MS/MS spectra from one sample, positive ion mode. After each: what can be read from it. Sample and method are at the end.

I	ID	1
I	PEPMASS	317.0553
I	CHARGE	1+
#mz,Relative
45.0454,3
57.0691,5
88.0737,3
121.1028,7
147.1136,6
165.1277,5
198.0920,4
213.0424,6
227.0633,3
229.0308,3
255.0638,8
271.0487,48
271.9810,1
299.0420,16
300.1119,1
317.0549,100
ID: Best ion formula, uncertain: C13H12F3N2O2S+. This scan alone may not settle the call. Observed at 48.9 min.

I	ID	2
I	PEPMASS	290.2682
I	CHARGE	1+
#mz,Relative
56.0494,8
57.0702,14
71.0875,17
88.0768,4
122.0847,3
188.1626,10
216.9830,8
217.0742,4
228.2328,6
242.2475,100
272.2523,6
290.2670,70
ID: Best ion formula, uncertain: C16H36NO3+. This scan alone may not settle the call. Estimated probability 0.84. Observed at 49.0 min.
Peak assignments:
- 56.0494 = C3H6N+
- 57.0702 = C4H9+
- 228.2328 = C14H30NO+ (C2H6O2 lost)
- 242.2475 = C15H32NO+ (CH4O2 lost)
- 290.2670 = precursor
Structure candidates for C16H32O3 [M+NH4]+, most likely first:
- 16-hydroxypalmitic acid, O=C(O)CCCCCCCCCCCCCCCO 0.15
- something else 0.85

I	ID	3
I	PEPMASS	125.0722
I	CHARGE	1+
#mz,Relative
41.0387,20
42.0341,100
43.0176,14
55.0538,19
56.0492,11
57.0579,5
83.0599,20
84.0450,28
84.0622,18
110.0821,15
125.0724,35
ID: Ion C6H9N2O+, likely [M+H]+ of C6H8N2O; structure open. Estimated probability 0.85. Observed at 49.0 min.
Peak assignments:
- 41.0387 = C3H5+ (C3H4N2O lost)
- 42.0341 = C2H4N+ (C4H5NO lost)
- 43.0176 = C2H3O+ (C4H6N2 lost)
- 55.0538 = C4H7+ (C2H2N2O lost)
- 56.0492 = C3H6N+ (C3H3NO lost)
- 83.0599 = C4H7N2+ (C2H2O lost)
- 84.0450 = C4H6NO+ (C2H3N lost)
Structure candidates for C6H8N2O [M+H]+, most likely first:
- 2,4-dimethyl-1H-pyrimidin-6-one, Cc1cc(=O)[nH]c(C)n1 0.07
- 2,5-dimethyl-5H-pyrimidin-4-one, CC1=NC(=O)C(C)C=N1 0.07
- 5-methyl-7,7a-dihydroimidazo[5,1-b][1,3]oxazole, CC1=NCC2OC=CN12 0.06
- 7-methyl-1,4-dihydro-1,4-diazepin-5-one, CC1=CC(=O)NC=CN1 0.05
- something else 0.75

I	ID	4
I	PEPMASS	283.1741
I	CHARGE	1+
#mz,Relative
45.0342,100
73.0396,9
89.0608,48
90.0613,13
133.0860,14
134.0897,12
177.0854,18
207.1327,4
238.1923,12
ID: [M+H]+ of C12H26O7, probably Hexaethylene glycol, OCCOCCOCCOCCOCCOCCO. Class: Organooxygen compounds. This scan alone may not settle the call. Estimated probability 0.79. Observed at 49.1 min.
Peak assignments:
- 45.0342 = C2H5O+
- 133.0860 = C6H13O3+ (*CCOCCOCCO)
Structure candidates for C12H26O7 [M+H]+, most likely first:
- Hexaethylene glycol, OCCOCCOCCOCCOCCOCCO 0.79
- something else 0.21

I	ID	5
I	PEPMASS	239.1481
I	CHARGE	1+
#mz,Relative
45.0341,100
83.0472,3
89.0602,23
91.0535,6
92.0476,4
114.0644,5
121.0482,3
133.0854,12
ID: Likely pentaethylene glycol, OCCOCCOCCOCCOCCO or a close isomer (C10H22O6, [M+H]+). Class: Organooxygen compounds. Estimated probability 0.79. Observed at 49.2 min.
Peak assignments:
- 45.0341 = C2H5O+ (C8H18O5 lost)
- 89.0602 = C4H9O2+ (C6H14O4 lost)
- 91.0535 = C7H7+ (C3H16O6 lost)
- 133.0854 = C6H13O3+ (C4H10O3 lost)
Structure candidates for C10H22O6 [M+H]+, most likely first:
- pentaethylene glycol, OCCOCCOCCOCCOCCO 0.38
- something else 0.62

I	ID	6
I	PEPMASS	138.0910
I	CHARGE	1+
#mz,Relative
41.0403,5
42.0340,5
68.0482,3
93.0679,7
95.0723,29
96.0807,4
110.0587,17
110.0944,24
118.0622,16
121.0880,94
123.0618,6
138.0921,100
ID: Best ion formula, uncertain: C8H12NO+. This spectrum alone may not be enough to confirm it. Estimated probability 0.84. Observed at 49.3 min.
Peak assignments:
- 42.0340 = C2H4N+ (C6H8O lost)
- 96.0807 = C6H10N+ (C2H2O lost)
- 121.0880 = C8H11N+•
- 138.0921 = precursor

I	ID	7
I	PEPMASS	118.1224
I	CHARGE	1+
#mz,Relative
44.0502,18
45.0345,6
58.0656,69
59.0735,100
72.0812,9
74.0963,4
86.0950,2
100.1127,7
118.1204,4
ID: [M+H]+ of C6H15NO, probably N,N-Diethylethanolamine, CCN(CC)CCO. Class: Organonitrogen compounds. Estimated probability 0.80. Observed at 49.3 min.
Peak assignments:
- 44.0502 = C2H6N+ (C4H10O lost)
- 58.0656 = C3H8N+ (C3H8O lost)
- 72.0812 = C4H10N+ (C2H6O lost)
- 74.0963 = C4H12N+ (C2H4O lost)
- 100.1127 = C6H14N+ (H2O lost)
Structure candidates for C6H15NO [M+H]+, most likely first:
- N,N-Diethylethanolamine, CCN(CC)CCO 0.80
- something else 0.20

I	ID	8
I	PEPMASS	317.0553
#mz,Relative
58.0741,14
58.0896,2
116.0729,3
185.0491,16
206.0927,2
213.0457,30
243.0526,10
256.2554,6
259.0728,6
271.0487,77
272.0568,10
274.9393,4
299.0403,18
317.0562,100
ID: Losses from the precursor: CH2O2 to 271.0487. Ranked ion formulas (unconfirmed): C10H13N4O6S+ (score 0.12, explains 54%). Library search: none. Observed at 49.5 min.

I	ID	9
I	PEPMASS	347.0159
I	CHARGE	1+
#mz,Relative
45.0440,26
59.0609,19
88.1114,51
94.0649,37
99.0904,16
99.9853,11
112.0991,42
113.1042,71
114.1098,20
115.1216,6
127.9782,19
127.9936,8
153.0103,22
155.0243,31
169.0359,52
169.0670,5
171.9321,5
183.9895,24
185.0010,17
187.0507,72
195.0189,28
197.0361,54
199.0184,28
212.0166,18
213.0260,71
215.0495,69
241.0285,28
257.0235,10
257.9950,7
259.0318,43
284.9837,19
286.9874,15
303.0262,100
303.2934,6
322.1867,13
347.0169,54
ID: [M+H]+ of C12H6ClF3N4O3; a weak lead is O=C(O)c1cnn(-c2nc3cc(OC(F)(F)F)c(Cl)cc3[nH]2)c1 or something close to it. This scan alone may not settle the call. Estimated probability 0.63. Observed at 49.5 min.
Peak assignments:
- 169.0359 = C5H5N4O3+ (C7H2ClF3 lost)
- 185.0010 = C6H3ClFN4+ (C6H4F2O3 lost)
- 187.0507 = C10H7N2O2+ (C2ClF3N2O lost)
- 197.0361 = C8H6FN2O3+ (C4HClF2N2 lost)
- 213.0260 = C9H4F3N2O+ (C3H3ClN2O2 lost)
- 241.0285 = C9H7ClFN4O+ (C3F2O2 lost)
- 259.0318 = C10H6F3N2O3+ (C2HClN2 lost)
- 303.0262 = C11H7ClF3N4O+ (CO2 lost)
- 347.0169 = precursor
Structure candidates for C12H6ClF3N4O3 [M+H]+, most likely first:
- O=C(O)c1cnn(-c2nc3cc(OC(F)(F)F)c(Cl)cc3[nH]2)c1 0.32
- something else 0.68

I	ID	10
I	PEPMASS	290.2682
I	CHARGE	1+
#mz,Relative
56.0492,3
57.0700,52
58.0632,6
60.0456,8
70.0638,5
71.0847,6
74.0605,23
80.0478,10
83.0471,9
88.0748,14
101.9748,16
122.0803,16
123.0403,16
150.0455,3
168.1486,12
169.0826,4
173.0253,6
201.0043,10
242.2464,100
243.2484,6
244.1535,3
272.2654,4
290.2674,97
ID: [M+H]+ of C16H35NO3; a weak lead is N,N-bis(2-hydroxyethyl)dodecan-1-amine oxide, CCCCCCCCCCCC[N+]([O-])(CCO)CCO or something close to it. Class: Organonitrogen compounds. This scan alone may not settle the call. Estimated probability 0.62. Observed at 49.5 min.
Peak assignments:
- 57.0700 = C4H9+
- 71.0847 = C5H11+
- 74.0605 = C3H8NO+
- 88.0748 = C4H10NO+
- 122.0803 = C4H12NO3+ (C12H24 lost)
- 242.2464 = C15H32NO+ (CH4O2 lost)
- 290.2674 = precursor
Structure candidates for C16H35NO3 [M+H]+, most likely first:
- N,N-bis(2-hydroxyethyl)dodecan-1-amine oxide, CCCCCCCCCCCC[N+]([O-])(CCO)CCO 0.62
- something else 0.38

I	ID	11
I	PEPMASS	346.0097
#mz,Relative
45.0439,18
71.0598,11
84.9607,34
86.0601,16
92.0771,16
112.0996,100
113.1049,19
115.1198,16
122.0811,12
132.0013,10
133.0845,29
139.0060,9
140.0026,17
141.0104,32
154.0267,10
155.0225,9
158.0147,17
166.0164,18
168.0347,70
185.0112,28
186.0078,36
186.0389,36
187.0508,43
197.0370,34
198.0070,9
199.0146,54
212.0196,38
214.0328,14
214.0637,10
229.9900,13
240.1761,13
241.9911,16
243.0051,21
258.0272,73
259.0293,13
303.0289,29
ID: Low-mass fragments fit 122.0811 C4H12NO3+, 86.0601 C4H8NO+, 71.0598 C3H7N2+. No confident formula. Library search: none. Observed at 49.6 min.

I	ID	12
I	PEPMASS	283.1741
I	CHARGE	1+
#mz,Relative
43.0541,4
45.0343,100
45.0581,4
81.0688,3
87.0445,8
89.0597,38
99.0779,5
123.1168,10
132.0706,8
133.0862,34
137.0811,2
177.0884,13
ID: [M+H]+ of C12H26O7; best candidate, uncertain: Hexaethylene glycol, OCCOCCOCCOCCOCCOCCO. Class: Organooxygen compounds. Estimated probability 0.68. Observed at 49.6 min.
Peak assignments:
- 45.0343 = C2H5O+
- 87.0445 = C4H7O2+ (C8H20O5 lost)
- 89.0597 = C4H9O2+ (C8H18O5 lost)
- 123.1168 = C9H15+ (C3H12O7 lost)
- 133.0862 = C6H13O3+ (C6H14O4 lost)
Structure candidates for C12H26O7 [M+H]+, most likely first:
- Hexaethylene glycol, OCCOCCOCCOCCOCCOCCO 0.68
- something else 0.32

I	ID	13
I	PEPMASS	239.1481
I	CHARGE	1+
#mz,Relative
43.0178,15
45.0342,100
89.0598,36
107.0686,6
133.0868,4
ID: [M+H]+ of C10H22O6; best candidate, uncertain: pentaethylene glycol, OCCOCCOCCOCCOCCO. Estimated probability 0.51. Observed at 49.7 min.
Peak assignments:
- 43.0178 = C2H3O+ (C8H20O5 lost)
- 45.0342 = C2H5O+ (C8H18O5 lost)
- 89.0598 = C4H9O2+ (C6H14O4 lost)
Structure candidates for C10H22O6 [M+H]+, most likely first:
- pentaethylene glycol, OCCOCCOCCOCCOCCO 0.51
- something else 0.49

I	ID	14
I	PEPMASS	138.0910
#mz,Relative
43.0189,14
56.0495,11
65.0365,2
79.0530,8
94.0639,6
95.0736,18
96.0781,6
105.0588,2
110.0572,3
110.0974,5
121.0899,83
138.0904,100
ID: The ion is C8H12NO+. This scan alone may not settle the call. Observed at 49.8 min.

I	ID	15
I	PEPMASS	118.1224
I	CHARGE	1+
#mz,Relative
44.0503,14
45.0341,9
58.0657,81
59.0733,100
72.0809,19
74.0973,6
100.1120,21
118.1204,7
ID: [M+H]+ of C6H15NO, probably N,N-Diethylethanolamine, CCN(CC)CCO. Class: Organonitrogen compounds. Estimated probability 0.80. Observed at 49.9 min.
Peak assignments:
- 44.0503 = C2H6N+ (C4H10O lost)
- 45.0341 = C2H5O+ (C4H11N lost)
- 58.0657 = C3H8N+ (C3H8O lost)
- 72.0809 = C4H10N+ (C2H6O lost)
- 100.1120 = C6H14N+ (H2O lost)
Structure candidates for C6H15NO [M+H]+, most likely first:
- N,N-Diethylethanolamine, CCN(CC)CCO 0.80
- something else 0.20

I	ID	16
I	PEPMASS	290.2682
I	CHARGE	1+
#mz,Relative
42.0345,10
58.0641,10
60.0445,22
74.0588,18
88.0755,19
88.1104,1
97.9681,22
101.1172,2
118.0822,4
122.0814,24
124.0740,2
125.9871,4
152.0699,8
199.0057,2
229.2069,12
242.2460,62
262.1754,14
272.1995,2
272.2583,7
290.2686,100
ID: Best ion formula, uncertain: C16H36NO3+. Estimated probability 0.81. Observed at 50.1 min.
Peak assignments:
- 42.0345 = C2H4N+
- 58.0641 = C3H8N+
- 60.0445 = C2H6NO+
- 88.0755 = C4H10NO+
- 122.0814 = C4H12NO3+ (C12H24 lost)
- 242.2460 = C15H32NO+ (CH4O2 lost)
- 272.2583 = C16H34NO2+ (H2O lost)
- 290.2686 = precursor

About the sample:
Species: Homo sapiens
MS platform: 6545 Q-TOF LC/MS
Project: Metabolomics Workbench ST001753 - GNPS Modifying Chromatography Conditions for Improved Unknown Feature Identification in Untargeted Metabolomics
